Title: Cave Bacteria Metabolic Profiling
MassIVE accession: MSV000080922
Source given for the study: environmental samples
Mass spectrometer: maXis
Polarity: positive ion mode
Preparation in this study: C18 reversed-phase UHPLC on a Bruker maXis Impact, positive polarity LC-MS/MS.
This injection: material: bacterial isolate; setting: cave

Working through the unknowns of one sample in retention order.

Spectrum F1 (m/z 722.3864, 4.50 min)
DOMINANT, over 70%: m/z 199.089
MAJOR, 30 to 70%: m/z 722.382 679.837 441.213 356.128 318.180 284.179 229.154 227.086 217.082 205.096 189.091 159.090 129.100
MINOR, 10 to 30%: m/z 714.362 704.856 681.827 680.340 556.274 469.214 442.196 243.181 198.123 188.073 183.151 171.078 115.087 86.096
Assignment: Neutral losses: C3H6 to 680.340. By mass alone: 115.087 C5H11N2O+, 86.096 C5H12N+. Possible markers: 86.096 (leucine or isoleucine immonium). No confident formula. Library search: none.

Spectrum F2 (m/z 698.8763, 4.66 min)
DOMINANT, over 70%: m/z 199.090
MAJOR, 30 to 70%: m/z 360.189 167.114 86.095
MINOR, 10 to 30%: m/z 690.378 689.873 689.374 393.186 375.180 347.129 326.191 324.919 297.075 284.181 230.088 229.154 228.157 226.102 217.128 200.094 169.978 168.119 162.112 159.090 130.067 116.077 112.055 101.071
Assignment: By mass alone: 101.071 C4H9N2O+, 86.095 C5H12N+. Possible markers: 86.095 (leucine or isoleucine immonium). No confident formula. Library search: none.

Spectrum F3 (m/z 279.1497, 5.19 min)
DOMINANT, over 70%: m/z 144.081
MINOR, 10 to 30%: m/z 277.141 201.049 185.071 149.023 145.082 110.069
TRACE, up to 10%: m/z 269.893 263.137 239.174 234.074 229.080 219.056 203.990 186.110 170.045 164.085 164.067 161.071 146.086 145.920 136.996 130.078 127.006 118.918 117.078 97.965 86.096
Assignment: Tentatively N-[2-(1H-indol-3-yl)ethyl]-2-phenylacetamide, O=C(Cc1ccccc1)NCCc1c[nH]c2ccccc12 (C18H18N2O, [M+H]+). A better scan would help confirm this. (p = 0.63).
Chance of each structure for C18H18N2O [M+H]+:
- N-[2-(1H-indol-3-yl)ethyl]-2-phenylacetamide, O=C(Cc1ccccc1)NCCc1c[nH]c2ccccc12, p=63%
- something else, p=37%
Peaks:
- 185.071: C11H9N2O+ (loss of C7H10)
- 161.071: C9H9N2O+
- 144.081: C10H10N+
- 86.096: C5H12N+
